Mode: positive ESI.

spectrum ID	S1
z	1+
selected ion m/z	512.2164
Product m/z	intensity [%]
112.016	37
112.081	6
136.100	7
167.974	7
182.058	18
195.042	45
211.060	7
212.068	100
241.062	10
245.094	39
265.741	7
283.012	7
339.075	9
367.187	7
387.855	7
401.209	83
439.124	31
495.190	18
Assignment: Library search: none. Ranked ion formulas (unconfirmed): C21H40NO9P2+ (score 0.82, explains 75%). If C21H40NO9P2+: main product ions: 495.190 C21H37O9P2+, 401.209 C20H34O6P+, 339.075 C12H21O7P2+, 283.012 C8H13O7P2+, 245.094 C11H18O4P+, 241.062 C11H14O4P+, 212.068 C6H15NO5P+, 211.060 C10H11O5+, 195.042 C6H12O5P+, 182.058 C5H13NO4P+. Precursor loses NH3 to 495.190. tR 4.2 min.

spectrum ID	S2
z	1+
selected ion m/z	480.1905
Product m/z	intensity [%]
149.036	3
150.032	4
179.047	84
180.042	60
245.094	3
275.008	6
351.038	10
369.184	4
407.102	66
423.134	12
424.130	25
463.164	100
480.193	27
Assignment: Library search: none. Ranked ion formulas (unconfirmed): C20H36NO8P2+ (score 0.41, explains 98%). Precursor loses NH3 to 463.164, C4H8 to 424.130. tR 4.2 min.

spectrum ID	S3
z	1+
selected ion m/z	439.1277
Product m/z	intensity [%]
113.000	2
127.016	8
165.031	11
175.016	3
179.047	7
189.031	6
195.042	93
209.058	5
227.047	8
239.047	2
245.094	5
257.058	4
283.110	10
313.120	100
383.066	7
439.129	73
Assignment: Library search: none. Ranked ion formulas (unconfirmed): C17H29O9P2+ (score 0.44, explains 100%). tR 4.2 min.

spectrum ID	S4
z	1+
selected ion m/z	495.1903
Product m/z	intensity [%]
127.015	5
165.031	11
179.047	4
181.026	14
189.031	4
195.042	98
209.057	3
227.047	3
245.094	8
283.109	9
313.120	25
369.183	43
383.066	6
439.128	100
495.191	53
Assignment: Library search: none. Ranked ion formulas (unconfirmed): C21H37O9P2+ (score 0.79, explains 100%). Top candidate: [M+H]+ of C21H36O9P2. If C21H37O9P2+: main product ions: 439.128 C17H29O9P2+, 383.066 C13H21O9P2+, 369.183 C19H30O5P+, 313.120 C15H22O5P+, 283.109 C14H20O4P+, 245.094 C11H18O4P+, 195.042 C6H12O5P+, 189.031 C7H10O4P+, 181.026 C5H10O5P+, 179.047 C6H12O4P+, 165.031 C5H10O4P+, 127.015 C2H8O4P+. Precursor loses C4H8 to 439.128. tR 4.3 min.

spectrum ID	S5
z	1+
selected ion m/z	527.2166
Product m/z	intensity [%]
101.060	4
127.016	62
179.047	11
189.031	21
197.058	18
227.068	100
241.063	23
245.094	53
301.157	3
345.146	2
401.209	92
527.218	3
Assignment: C22H41O10P2+; most likely C22H40O10P2 as [M+H]+. No structure assigned. (p = 0.81). tR 4.3 min.
Structure candidates for C22H40O10P2 [M+H]+, most likely first: COP(=O)(OC)OCC(CO)(CO)COP(=O)(OC)Oc1ccc(C(C)(C)C)cc1C(C)(C)C (in silico), p=0.14; other, p=0.86
Fragment ions: 101.060 C5H9O2+; 127.016 C2H8O4P+; 179.047 C6H12O4P+; 189.031 C7H10O4P+; 197.058 C6H14O5P+; 227.068 C7H16O6P+; 241.063 C11H14O4P+; 245.094 C11H18O4P+; 401.209 C20H34O6P+; 527.218 C22H41O10P2+ (precursor)

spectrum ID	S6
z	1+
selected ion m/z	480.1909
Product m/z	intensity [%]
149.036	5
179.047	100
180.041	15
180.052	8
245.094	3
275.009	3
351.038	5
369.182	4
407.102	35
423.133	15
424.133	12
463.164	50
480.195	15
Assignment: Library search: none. Formula: undetermined. Precursor loses NH3 to 463.164. tR 4.4 min.

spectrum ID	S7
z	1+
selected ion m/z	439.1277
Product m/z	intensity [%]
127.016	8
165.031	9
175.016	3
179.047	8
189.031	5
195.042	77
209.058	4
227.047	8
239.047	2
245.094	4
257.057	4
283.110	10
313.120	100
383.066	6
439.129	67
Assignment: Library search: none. Ranked ion formulas (unconfirmed): C17H29O9P2+ (score 0.42, explains 100%); C22H25NaO6P+ (score 0.22, explains 100%). tR 4.4 min.

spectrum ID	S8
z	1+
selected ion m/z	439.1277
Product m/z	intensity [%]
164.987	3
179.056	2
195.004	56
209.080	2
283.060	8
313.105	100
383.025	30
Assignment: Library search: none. Ranked ion formulas (unconfirmed): C18H23N4O7S+ (score 0.37, explains 75%). tR 4.4 min.

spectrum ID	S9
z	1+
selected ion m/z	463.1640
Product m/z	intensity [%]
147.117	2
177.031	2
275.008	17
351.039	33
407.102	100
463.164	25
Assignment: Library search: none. Ranked ion formulas (unconfirmed): C20H33O8P2+ (score 0.43, explains 100%). Precursor loses C4H8 to 407.102. tR 4.5 min.

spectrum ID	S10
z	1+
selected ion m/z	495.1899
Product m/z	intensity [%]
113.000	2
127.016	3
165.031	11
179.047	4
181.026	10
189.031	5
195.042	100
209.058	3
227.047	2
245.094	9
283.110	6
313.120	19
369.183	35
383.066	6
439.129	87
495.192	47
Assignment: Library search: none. Ranked ion formulas (unconfirmed): C21H37O9P2+ (score 0.84, explains 100%). Top candidate: [M+H]+ of C21H36O9P2. If C21H37O9P2+: fragment formulas: 439.129 C17H29O9P2+, 383.066 C13H21O9P2+, 369.183 C19H30O5P+, 313.120 C15H22O5P+, 283.110 C14H20O4P+, 245.094 C11H18O4P+, 195.042 C6H12O5P+, 189.031 C7H10O4P+, 181.026 C5H10O5P+, 165.031 C5H10O4P+. Precursor loses C4H8 to 439.129. tR 4.6 min.

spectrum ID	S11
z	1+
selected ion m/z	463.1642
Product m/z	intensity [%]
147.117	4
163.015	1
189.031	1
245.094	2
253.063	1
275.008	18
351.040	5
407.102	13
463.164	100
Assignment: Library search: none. Ranked ion formulas (unconfirmed): C20H33O8P2+ (score 0.31, explains 100%). Precursor loses C4H8 to 407.102. Low-mass fragments fit 147.117 C11H15+. tR 4.6 min.

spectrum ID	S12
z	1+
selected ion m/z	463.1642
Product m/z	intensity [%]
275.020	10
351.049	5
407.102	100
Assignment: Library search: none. Ranked ion formulas (unconfirmed): C21H27N4O6S+ (score 0.18, explains 89%). Precursor loses C4H8 to 407.102. tR 4.6 min.

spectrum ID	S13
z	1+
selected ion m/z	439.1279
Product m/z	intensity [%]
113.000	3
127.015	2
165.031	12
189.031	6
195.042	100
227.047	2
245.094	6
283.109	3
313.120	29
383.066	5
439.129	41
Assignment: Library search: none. Ranked ion formulas (unconfirmed): C17H29O9P2+ (score 0.24, explains 100%). tR 4.6 min.

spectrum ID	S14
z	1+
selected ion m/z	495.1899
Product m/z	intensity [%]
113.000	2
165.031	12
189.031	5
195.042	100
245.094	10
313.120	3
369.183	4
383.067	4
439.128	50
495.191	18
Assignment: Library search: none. Ranked ion formulas (unconfirmed): C21H37O9P2+ (score 0.86, explains 100%). Top candidate: [M+H]+ of C21H36O9P2. If C21H37O9P2+: fragment formulas: 439.128 C17H29O9P2+, 245.094 C11H18O4P+, 195.042 C6H12O5P+, 189.031 C7H10O4P+, 165.031 C5H10O4P+. Precursor loses C4H8 to 439.128. tR 4.8 min.

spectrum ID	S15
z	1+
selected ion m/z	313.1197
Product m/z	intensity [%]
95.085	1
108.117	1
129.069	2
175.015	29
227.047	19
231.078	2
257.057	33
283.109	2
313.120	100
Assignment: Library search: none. Ranked ion formulas (unconfirmed): C15H22O5P+ (score 0.53, explains 86%); C16H22ClO4+ (score 0.09, explains 86%). Top candidate: [M+H]+ of C15H21O5P. If C15H22O5P+: fragment formulas: 283.109 C14H20O4P+, 257.057 C11H14O5P+, 231.078 C10H16O4P+, 227.047 C10H12O4P+, 175.015 C6H8O4P+, 129.069 C10H9+. Precursor loses C4H8 to 257.057. tR 4.9 min.

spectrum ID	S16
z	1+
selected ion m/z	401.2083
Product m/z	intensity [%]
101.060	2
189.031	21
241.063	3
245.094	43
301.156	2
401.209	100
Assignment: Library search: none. Ranked ion formulas (unconfirmed): C20H34O6P+ (score 0.45, explains 100%). Low-mass fragments fit 101.060 C5H9O2+. tR 4.9 min.

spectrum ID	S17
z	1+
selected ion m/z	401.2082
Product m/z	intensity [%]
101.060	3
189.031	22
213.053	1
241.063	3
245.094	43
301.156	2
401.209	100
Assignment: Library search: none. Ranked ion formulas (unconfirmed): C20H34O6P+ (score 0.52, explains 96%). If C20H34O6P+: fragment formulas: 301.156 C15H26O4P+, 245.094 C11H18O4P+, 241.063 C11H14O4P+, 189.031 C7H10O4P+, 101.060 C5H9O2+. tR 5.1 min.

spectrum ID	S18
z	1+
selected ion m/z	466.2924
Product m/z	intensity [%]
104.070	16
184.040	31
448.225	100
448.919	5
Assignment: Ion formula C22H45NO7P+; adduct and structure open. A better scan would help confirm this. Much of the strong signal is not assigned to this ion. tR 5.2 min.

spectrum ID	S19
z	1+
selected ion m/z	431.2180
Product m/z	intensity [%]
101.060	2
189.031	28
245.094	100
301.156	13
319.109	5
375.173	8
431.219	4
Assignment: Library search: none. Ranked ion formulas (unconfirmed): C21H36O7P+ (score 0.71, explains 92%); C26H32NaO4+ (score 0.22, explains 92%). If C21H36O7P+: main product ions: 301.156 C15H26O4P+, 245.094 C11H18O4P+, 189.031 C7H10O4P+. tR 5.3 min.

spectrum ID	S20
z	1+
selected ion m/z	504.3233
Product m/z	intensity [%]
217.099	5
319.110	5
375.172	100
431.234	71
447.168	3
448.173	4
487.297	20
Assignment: Ion formula probably C29H47NO4P+. (p = 0.59). tR 5.4 min.
Structure candidates for C29H43O4P [M+NH4]+, most likely first: CC(C)(C)c1cc2c(c(C(C)(C)C)c1)OP(=O)(O)Oc1c(cc(C(C)(C)C)cc1C(C)(C)C)C2, p=0.47; other, p=0.53
Fragment ions: 217.099 C10H18O3P+; 319.110 C17H20O4P+; 375.172 C21H28O4P+; 431.234 C25H36O4P+ loss of C4H11N; 487.297 C29H44O4P+ loss of NH3

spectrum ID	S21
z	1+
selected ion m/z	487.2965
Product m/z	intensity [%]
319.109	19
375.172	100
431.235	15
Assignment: Tentatively CC(C)(C)c1cc2c(c(C(C)(C)C)c1)OP(=O)(O)Oc1c(cc(C(C)(C)C)cc1C(C)(C)C)C2 (C29H43O4P, [M+H]+). (p = 0.54). tR 5.5 min.
Structure candidates for C29H43O4P [M+H]+, most likely first: CC(C)(C)c1cc2c(c(C(C)(C)C)c1)OP(=O)(O)Oc1c(cc(C(C)(C)C)cc1C(C)(C)C)C2, p=0.54; CC(C)(C)c1ccc2c(C(C)(C)C)c1Cc1c(C(C)(C)C)ccc(c1C(C)(C)C)OP(=O)(O)O2, p=0.04; COP1(=O)Oc2c(cc(C(C)(C)C)cc2C(C)(C)C)-c2cc(C(C)(C)C)cc(C(C)(C)C)c2O1, p=0.04; CC(C)(C)c1cc2c(c(C(C)(C)C)c1)Cc1c(cc(C(C)(C)C)cc1C(C)(C)C)OP(=O)(O)O2, p=0.04; other, p=0.34
Fragment ions: 319.109 C17H20O4P+; 375.172 C21H28O4P+; 431.235 C25H36O4P+ loss of C4H8

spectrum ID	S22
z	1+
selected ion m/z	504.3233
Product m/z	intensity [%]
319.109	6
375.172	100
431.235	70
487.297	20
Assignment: Ion formula probably C29H47NO4P+. (p = 0.59). tR 5.6 min.
Structure candidates for C29H43O4P [M+NH4]+, most likely first: CC(C)(C)c1cc2c(c(C(C)(C)C)c1)OP(=O)(O)Oc1c(cc(C(C)(C)C)cc1C(C)(C)C)C2, p=0.47; other, p=0.53
Fragment ions: 319.109 C17H20O4P+; 375.172 C21H28O4P+; 431.235 C25H36O4P+ loss of C4H11N; 487.297 C29H44O4P+ loss of NH3

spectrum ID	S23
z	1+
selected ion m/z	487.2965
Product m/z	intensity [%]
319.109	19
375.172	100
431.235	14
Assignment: Tentatively CC(C)(C)c1cc2c(c(C(C)(C)C)c1)OP(=O)(O)Oc1c(cc(C(C)(C)C)cc1C(C)(C)C)C2 (C29H43O4P, [M+H]+). Likely class: Organic phosphoric acids and derivatives. (p = 0.54). tR 5.6 min.
Structure candidates for C29H43O4P [M+H]+, most likely first: CC(C)(C)c1cc2c(c(C(C)(C)C)c1)OP(=O)(O)Oc1c(cc(C(C)(C)C)cc1C(C)(C)C)C2, p=0.54; CC(C)(C)c1ccc2c(C(C)(C)C)c1Cc1c(C(C)(C)C)ccc(c1C(C)(C)C)OP(=O)(O)O2, p=0.04; COP1(=O)Oc2c(cc(C(C)(C)C)cc2C(C)(C)C)-c2cc(C(C)(C)C)cc(C(C)(C)C)c2O1, p=0.04; CC(C)(C)c1cc2c(c(C(C)(C)C)c1)Cc1c(cc(C(C)(C)C)cc1C(C)(C)C)OP(=O)(O)O2, p=0.04; other, p=0.34
Fragment ions: 319.109 C17H20O4P+; 375.172 C21H28O4P+; 431.235 C25H36O4P+ loss of C4H8

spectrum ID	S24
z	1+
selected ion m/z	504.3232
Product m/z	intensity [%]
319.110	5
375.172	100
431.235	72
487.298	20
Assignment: Ion formula probably C29H47NO4P+. (p = 0.59). tR 5.7 min.
Structure candidates for C29H43O4P [M+NH4]+, most likely first: CC(C)(C)c1cc2c(c(C(C)(C)C)c1)OP(=O)(O)Oc1c(cc(C(C)(C)C)cc1C(C)(C)C)C2, p=0.47; other, p=0.53
Fragment ions: 319.110 C17H20O4P+; 375.172 C21H28O4P+; 431.235 C25H36O4P+ loss of C4H11N; 487.298 C29H44O4P+ loss of NH3

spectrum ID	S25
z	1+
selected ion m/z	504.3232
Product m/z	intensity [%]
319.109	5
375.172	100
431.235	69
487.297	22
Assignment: Ion formula probably C29H47NO4P+. (p = 0.59). tR 5.9 min.
Structure candidates for C29H43O4P [M+NH4]+, most likely first: CC(C)(C)c1cc2c(c(C(C)(C)C)c1)OP(=O)(O)Oc1c(cc(C(C)(C)C)cc1C(C)(C)C)C2, p=0.47; other, p=0.53
Fragment ions: 319.109 C17H20O4P+; 375.172 C21H28O4P+; 431.235 C25H36O4P+ loss of C4H11N; 487.297 C29H44O4P+ loss of NH3

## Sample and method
Organism: Homo sapiens
Instrument: LTQ Velos ETD
Material: cerebrospinal fluid
Method: lipidomics LC-MS/MS positive mode
Clinical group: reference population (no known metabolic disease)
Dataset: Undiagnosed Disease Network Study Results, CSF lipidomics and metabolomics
